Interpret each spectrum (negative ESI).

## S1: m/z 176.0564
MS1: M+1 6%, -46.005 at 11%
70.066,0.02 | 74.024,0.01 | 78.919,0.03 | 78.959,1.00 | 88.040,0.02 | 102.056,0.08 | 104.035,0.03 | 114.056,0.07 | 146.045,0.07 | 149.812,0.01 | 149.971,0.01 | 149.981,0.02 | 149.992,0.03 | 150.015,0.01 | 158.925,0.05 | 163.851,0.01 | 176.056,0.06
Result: The ion is C6H10NO5-. Much of the strong signal is not assigned to this ion. RT 0.9 min. Energy setting: 35.

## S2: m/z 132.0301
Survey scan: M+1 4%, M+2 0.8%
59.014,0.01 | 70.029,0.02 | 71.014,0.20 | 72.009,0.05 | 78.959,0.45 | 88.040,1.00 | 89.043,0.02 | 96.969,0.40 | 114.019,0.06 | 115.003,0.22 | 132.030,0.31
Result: Neutral losses: NH3 to 115.003, CO2 to 88.040. [M-H]- of C4H7NO4; best candidate, uncertain: Aspartic acid, NC(CC(=O)O)C(=O)O. Likely class: Carboxylic acids and derivatives. (p = 0.66). RT 0.8 min. Energy setting: 35.
Chance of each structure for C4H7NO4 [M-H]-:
  Aspartic acid, NC(CC(=O)O)C(=O)O (66%)
  other (34%)

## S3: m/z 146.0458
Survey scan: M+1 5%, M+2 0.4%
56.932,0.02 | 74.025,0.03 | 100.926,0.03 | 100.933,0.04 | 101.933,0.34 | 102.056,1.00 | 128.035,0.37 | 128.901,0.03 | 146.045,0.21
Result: Neutral losses: H2O to 128.035, CO2 to 102.056. [M-H]- of C5H9NO4; best candidate, uncertain: glutamic acid, NC(CCC(=O)O)C(=O)O. Likely class: Carboxylic acids and derivatives. (p = 0.61). RT 0.9 min. Energy setting: 35.
Chance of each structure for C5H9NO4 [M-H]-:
  glutamic acid, NC(CCC(=O)O)C(=O)O (61%)
  other (39%)

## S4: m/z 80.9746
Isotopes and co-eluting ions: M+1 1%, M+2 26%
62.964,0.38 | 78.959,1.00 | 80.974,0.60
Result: Neutral losses: H2O to 62.964. The ion is H2O3P-. Possibly formed in the source. RT 0.9 min. Energy setting: 35.

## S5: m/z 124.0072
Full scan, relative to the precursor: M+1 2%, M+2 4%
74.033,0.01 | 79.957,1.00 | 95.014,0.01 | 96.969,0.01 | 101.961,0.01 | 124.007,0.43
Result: [M-H]- of C2H7NO3S, probably Taurine, NCCS(=O)(=O)O. A better scan would help confirm this. (p = 0.87). RT 0.8 min. Energy setting: 35.
Chance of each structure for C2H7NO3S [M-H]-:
  Taurine, NCCS(=O)(=O)O (87%)
  other (13%)

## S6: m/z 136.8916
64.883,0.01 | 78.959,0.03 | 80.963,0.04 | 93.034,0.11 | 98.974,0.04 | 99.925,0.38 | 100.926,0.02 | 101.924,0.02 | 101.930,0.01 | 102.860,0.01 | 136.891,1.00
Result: Reads as inorganic or metal-containing ion. (p = 0.80). RT 0.9 min. Energy setting: 35.

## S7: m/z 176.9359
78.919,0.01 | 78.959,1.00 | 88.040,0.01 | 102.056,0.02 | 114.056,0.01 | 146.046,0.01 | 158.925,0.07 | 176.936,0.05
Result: Reads as inorganic or metal-containing ion. (p = 0.80). RT 0.9 min. Energy setting: 35.

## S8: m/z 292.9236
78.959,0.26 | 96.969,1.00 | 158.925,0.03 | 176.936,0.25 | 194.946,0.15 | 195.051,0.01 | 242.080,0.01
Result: Reads as inorganic or metal-containing ion. (p = 0.80). RT 0.8 min. Energy setting: 35.

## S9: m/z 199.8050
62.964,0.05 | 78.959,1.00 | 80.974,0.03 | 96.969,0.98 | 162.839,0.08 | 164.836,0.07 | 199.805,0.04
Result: Reads as inorganic or metal-containing ion. (p = 0.80). RT 0.9 min. Energy setting: 35.

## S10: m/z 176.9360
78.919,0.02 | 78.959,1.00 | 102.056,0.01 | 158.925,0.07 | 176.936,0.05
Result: Reads as inorganic or metal-containing ion. A better scan would help confirm this. (p = 0.78). RT 0.9 min. Energy setting: 35.

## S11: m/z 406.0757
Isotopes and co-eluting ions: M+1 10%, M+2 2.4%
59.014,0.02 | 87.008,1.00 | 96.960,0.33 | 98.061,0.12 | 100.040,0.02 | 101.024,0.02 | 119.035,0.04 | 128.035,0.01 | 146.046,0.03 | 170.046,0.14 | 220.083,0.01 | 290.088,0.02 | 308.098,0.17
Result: Neutral losses: H3PO4 to 308.098. RT 0.9 min. Energy setting: 35.

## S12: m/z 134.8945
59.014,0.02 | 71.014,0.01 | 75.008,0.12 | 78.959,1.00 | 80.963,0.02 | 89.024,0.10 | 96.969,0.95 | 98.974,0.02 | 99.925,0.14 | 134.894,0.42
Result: Reads as inorganic or metal-containing ion. (p = 0.80) The spectrum may be mixed. RT 0.8 min. Energy setting: 35.

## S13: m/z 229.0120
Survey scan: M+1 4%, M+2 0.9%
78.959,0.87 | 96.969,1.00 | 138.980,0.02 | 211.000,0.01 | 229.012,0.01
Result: Neutral losses: C5H8O4 to 96.969. Fragments: 96.969 H2O4P-, 78.959 O3P-. [M-H]- of C5H11O8P; best candidate, uncertain: Ribose-5-phosphate, O=CC(O)C(O)C(O)COP(=O)(O)O. (p = 0.59). RT 0.9 min. Energy setting: 35.
Chance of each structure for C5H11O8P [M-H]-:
  Ribose-5-phosphate, O=CC(O)C(O)C(O)COP(=O)(O)O (59%)
  Ribose 5-phosphate, O=P(O)(O)OCC1OC(O)C(O)C1O (8%)
  other (33%)

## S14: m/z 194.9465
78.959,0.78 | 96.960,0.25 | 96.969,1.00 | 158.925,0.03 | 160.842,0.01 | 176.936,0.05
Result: Reads as inorganic or metal-containing ion. (p = 0.80). RT 1.0 min. Energy setting: 35.

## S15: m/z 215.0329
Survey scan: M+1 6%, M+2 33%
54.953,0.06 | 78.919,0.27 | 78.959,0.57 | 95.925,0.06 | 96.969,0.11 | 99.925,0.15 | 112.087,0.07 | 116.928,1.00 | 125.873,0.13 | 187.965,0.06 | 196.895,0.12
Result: Best ion formula, uncertain: C5H12O7P-. Much of the strong signal is not assigned to this ion. RT 0.9 min. Energy setting: 35.

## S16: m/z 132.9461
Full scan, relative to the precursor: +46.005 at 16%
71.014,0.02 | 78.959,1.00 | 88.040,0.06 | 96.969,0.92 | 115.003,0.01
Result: Neutral losses: HCl to 96.969. RT 0.8 min. Energy setting: 35.

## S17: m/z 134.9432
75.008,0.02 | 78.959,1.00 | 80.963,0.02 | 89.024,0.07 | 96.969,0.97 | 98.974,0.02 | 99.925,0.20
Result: Reads as inorganic or metal-containing ion. (p = 0.80) The spectrum may be mixed. RT 0.9 min. Energy setting: 35.

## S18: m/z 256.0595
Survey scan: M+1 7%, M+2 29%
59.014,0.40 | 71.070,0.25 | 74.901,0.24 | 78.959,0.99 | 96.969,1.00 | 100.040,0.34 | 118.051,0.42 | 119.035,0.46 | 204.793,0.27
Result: [M+Cl]- of C8H15NO6; probably N-acetylglucosamine, CC(=O)NC1C(O)OC(CO)C(O)C1O or a near isomer. A better scan would help confirm this. (p = 0.77). RT 0.9 min. Energy setting: 35.
Chance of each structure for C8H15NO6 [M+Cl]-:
  N-acetylglucosamine, CC(=O)NC1C(O)OC(CO)C(O)C1O (30%)
  other (70%)

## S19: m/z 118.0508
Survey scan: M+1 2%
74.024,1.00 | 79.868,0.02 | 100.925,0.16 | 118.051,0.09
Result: Ion C4H8NO3-, likely [M-H]- of C4H9NO3; structure open. (p = 0.78). RT 0.8 min. Energy setting: 35.
Chance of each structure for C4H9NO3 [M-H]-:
  threonine, CC(O)C(N)C(=O)O (30%)
  other (70%)

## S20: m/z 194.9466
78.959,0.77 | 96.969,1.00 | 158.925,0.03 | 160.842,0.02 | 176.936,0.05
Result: Reads as inorganic or metal-containing ion. (p = 0.80). RT 0.8 min. Energy setting: 35.

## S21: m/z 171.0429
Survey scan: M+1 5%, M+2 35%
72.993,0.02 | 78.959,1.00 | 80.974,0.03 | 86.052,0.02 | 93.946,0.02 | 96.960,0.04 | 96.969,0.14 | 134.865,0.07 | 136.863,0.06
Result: Reads as inorganic or metal-containing ion. (p = 0.80). RT 0.9 min. Energy setting: 35.

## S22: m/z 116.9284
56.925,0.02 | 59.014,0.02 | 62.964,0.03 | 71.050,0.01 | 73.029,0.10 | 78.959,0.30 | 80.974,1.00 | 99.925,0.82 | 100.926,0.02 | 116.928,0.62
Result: Reads as inorganic or metal-containing ion. (p = 0.80). RT 0.9 min. Energy setting: 35.

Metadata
Source: Homo sapiens
Instrument: Thermo Fusion Tribrid Orbitrap
Run details: material: colon biopsy; clinical group: non-IBD control; treatment: none (non-IBD control); sample source: Biopsy; chromatography: Reversed phase; ACQUITY UPLC CSH C18 (100 x 1 mm, 1.7 um); factor: Control
Project: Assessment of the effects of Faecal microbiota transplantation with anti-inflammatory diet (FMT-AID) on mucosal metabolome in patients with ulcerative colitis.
